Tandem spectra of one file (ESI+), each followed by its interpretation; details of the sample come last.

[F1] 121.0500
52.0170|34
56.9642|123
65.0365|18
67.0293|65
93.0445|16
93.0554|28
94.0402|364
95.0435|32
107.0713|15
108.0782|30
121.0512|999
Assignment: Likely Purine, c1ncc2nc[nH]c2n1 (C5H4N4, [M+H]+). A better scan would help confirm this. Observed at 10.9 min.
Peaks: 67.0293 = C3H3N2+ (loss of C2H2N2); 94.0402 = C4H4N3+ (loss of HCN); 121.0512 = C5H5N4+ precursor
Candidates for C5H4N4 [M+H]+, with the chance of each: Purine, c1ncc2nc[nH]c2n1 (0.78); other (0.22)

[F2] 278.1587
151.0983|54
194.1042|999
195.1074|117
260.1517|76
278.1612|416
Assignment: Ion C13H20N5O2+, likely [M+H]+ of C13H19N5O2; structure open. Observed at 10.7 min.
Peaks: 151.0983 = C7H11N4+; 194.1042 = C8H12N5O+ (loss of C5H8O); 260.1517 = C13H18N5O+ (loss of H2O); 278.1612 = C13H20N5O2+ precursor

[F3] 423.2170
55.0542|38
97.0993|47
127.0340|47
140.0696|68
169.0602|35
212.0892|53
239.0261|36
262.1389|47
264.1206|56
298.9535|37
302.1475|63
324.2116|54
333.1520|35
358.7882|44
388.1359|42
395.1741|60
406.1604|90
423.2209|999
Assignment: Ion formula probably C18H32N4NaO6+. Another ion of the same compound would help confirm this. Observed at 11.0 min.

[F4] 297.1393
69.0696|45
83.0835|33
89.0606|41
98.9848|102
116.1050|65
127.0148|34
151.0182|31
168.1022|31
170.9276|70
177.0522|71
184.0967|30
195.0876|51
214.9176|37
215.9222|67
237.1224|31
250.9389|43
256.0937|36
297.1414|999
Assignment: Ion formula C12H22N2NaO5+; adduct and structure open. Another ion of the same compound would help confirm this. Observed at 10.9 min.

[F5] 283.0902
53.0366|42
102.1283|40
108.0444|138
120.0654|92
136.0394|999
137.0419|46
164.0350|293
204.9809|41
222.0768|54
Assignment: Ion C12H15N2O6+, likely [M+H]+ of C12H14N2O6; structure open. Observed at 11.3 min.
Peaks: 108.0444 = C6H6NO+; 120.0654 = C4H10NO3+; 136.0394 = C7H6NO2+; 164.0350 = C8H6NO3+; 222.0768 = C11H12NO4+ (loss of CH3NO2)

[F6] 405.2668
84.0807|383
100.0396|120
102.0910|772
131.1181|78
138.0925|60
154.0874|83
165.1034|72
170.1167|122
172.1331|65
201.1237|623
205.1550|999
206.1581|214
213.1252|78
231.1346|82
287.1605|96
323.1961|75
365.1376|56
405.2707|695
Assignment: Fragments with one fitting formula: 131.1181 C6H15N2O+, 100.0396 C4H6NO2+, 84.0807 C5H10N+. Candidate ion formulas, none certain: C18H37N4O6+, score 0.19. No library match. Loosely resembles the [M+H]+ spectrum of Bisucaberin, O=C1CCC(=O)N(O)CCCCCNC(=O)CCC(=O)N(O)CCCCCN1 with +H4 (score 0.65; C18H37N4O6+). Observed at 10.5 min.

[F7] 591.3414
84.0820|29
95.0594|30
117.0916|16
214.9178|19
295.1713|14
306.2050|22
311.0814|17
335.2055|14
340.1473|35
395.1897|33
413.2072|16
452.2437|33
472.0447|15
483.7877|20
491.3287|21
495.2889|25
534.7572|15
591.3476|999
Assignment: Ion formula probably C27H48N6NaO7+. Another ion of the same compound would help confirm this. Observed at 11.0 min.
Peaks: 117.0916 = C6H13O2+; 295.1713 = C9H23N6O5+; 311.0814 = C20H11N2O2+; 340.1473 = C13H23N3NaO6+; 395.1897 = C16H28N4NaO6+; 495.2889 = C21H40N6NaO6+ (loss of C6H8O); 591.3476 = C27H48N6NaO7+ precursor

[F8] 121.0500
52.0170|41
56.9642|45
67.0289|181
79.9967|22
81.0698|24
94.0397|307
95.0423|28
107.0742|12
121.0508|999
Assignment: Likely Purine, c1ncc2nc[nH]c2n1 (C5H4N4, [M+H]+). Observed at 10.5 min.
Peaks: 67.0289 = C3H3N2+ (loss of C2H2N2); 94.0397 = C4H4N3+ (loss of HCN); 121.0508 = C5H5N4+ precursor
Candidates for C5H4N4 [M+H]+, with the chance of each: Purine, c1ncc2nc[nH]c2n1 (0.70); 2,4,7,8-tetrazabicyclo[4.2.1]nona-1(8),2,4,6(9)-tetraene, C1=NC=Nc2cc1[nH]n2 (0.03); other (0.27)

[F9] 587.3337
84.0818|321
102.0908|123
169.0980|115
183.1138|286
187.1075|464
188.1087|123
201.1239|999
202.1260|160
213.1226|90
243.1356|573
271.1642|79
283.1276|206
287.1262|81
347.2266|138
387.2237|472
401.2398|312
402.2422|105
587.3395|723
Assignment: Likely desmethylenylnocardamine, O=C1CCC(=O)N(O)CCCCCNC(=O)CCC(=O)N(O)CCCCNC(=O)CCC(=O)N(O)CCCCCN1 (C26H46N6O9, [M+H]+). Observed at 11.3 min.
Peaks: 84.0818 = C5H10N+; 102.0908 = C5H12NO+; 169.0980 = C8H13N2O2+; 183.1138 = C9H15N2O2+; 187.1075 = C8H15N2O3+; 201.1239 = C9H17N2O3+; 213.1226 = C10H17N2O3+; 243.1356 = C12H15N6+; 287.1262 = C13H15N6O2+; 387.2237 = C17H31N4O6+; 401.2398 = C18H33N4O6+; 587.3395 = C26H47N6O9+ precursor
Candidates for C26H46N6O9 [M+H]+, with the chance of each: desmethylenylnocardamine, O=C1CCC(=O)N(O)CCCCCNC(=O)CCC(=O)N(O)CCCCNC(=O)CCC(=O)N(O)CCCCCN1 (0.78); other (0.22)

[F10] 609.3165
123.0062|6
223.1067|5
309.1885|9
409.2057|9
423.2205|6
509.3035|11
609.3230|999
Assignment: [M+Na]+ of C26H46N6O9: desmethylenylnocardamine, O=C1CCC(=O)N(O)CCCCCNC(=O)CCC(=O)N(O)CCCCNC(=O)CCC(=O)N(O)CCCCCN1. Likely class: Macrolactams. Observed at 11.3 min.
Candidates for C26H46N6O9 [M+Na]+, with the chance of each: desmethylenylnocardamine, O=C1CCC(=O)N(O)CCCCCNC(=O)CCC(=O)N(O)CCCCNC(=O)CCC(=O)N(O)CCCCCN1 (0.96); other (0.04)

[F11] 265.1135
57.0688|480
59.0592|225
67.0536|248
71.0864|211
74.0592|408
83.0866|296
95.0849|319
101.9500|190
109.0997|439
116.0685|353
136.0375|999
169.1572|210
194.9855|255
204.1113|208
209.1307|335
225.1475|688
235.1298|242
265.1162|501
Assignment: Ion formula C11H18N2NaO4+; adduct and structure open. Another ion of the same compound would help confirm this. Observed at 10.9 min.

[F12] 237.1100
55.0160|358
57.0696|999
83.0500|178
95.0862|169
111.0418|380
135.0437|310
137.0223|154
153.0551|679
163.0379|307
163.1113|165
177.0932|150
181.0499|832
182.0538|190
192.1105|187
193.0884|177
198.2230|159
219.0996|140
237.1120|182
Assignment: Mass differences fit C4H8 to 181.0499, C2H2O3 to 163.1113. Fragments with one fitting formula: 95.0862 C7H11+, 83.0500 C5H7O+, 57.0696 C4H9+. Formula: undetermined. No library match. Observed at 10.8 min.

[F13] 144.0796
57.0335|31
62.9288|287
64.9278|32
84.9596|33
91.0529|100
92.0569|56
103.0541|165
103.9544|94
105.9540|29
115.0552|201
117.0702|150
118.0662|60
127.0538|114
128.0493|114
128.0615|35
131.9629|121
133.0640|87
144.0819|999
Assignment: Ion formula C10H10N+; adduct and structure open. Observed at 10.7 min.

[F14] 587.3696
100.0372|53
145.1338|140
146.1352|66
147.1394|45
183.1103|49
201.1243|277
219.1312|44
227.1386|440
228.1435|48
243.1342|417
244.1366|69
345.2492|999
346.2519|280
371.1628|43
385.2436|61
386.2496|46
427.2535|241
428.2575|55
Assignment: Likely CC(=O)NCCCCCNC(=O)CCC(=O)NCCCCCN(O)C(=O)CCC(=O)NCCCCCN(O)C(C)=O or a close isomer (C27H50N6O8, [M+H]+). Likely class: Fatty Acyls. Observed at 11.2 min.
Peaks: 145.1338 = C7H17N2O+; 201.1243 = C9H17N2O3+; 227.1386 = C11H19N2O3+; 345.2492 = C16H33N4O4+; 385.2436 = C18H33N4O5+; 386.2496 = C15H36N3O8+
Candidates for C27H50N6O8 [M+H]+, with the chance of each: CC(=O)NCCCCCNC(=O)CCC(=O)NCCCCCN(O)C(=O)CCC(=O)NCCCCCN(O)C(C)=O (0.14); CC(=O)NCCCCCNC(=O)CCC(=O)N(O)CCCCCNC(=O)CCC(=O)N(O)CCCCCNC(C)=O (0.07); other (0.79)

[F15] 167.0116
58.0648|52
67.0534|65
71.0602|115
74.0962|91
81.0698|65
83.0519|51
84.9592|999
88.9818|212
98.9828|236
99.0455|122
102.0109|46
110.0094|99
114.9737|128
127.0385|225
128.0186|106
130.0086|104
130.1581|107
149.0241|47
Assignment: Fragments with one fitting formula: 71.0602 C3H7N2+. Formula: undetermined. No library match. Observed at 11.1 min.

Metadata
Organism or sample type: Streptomyces sp.
Medium: GYM
Strain: CBMAI 2043
Material: culture broth
Extract: XAD resin adsorption
Study: Endophytic Streptomyces sp. CBMAI 2043
